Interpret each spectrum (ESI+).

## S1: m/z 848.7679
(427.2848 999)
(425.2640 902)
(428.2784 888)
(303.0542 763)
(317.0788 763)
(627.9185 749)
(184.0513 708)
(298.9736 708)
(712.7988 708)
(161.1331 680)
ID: Ion formula probably C53H102NO6+. Eluted at 7.2 min.

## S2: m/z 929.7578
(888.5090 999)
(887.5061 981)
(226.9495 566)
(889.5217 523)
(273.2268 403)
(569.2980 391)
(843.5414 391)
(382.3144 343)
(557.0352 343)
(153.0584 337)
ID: Ion formula probably C61H101O6+. Much of the strong signal is not assigned to this ion. Eluted at 9.2 min.

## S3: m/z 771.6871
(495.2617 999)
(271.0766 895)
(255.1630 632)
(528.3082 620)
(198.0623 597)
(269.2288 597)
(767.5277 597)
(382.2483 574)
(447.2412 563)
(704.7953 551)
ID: Ion formula probably C50H91O5+. Eluted at 6.1 min.

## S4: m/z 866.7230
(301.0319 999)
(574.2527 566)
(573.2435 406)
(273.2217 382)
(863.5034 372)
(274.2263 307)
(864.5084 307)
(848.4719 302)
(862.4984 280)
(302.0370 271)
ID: Ion formula probably C55H96NO6+. Much of the strong signal is not assigned to this ion. Eluted at 7.7 min.

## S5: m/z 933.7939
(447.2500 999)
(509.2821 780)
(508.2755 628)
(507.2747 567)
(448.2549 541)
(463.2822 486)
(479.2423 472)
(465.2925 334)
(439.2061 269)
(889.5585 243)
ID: Ion formula probably C61H105O6+. Eluted at 8.2 min.

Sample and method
Sample origin: Cyanobacteria
Instrument: maXis
Preparation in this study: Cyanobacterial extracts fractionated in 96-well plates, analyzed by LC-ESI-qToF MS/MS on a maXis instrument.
This injection: method: LC-ESI-qToF MS/MS, maXis
Data set: Cyanobacteria
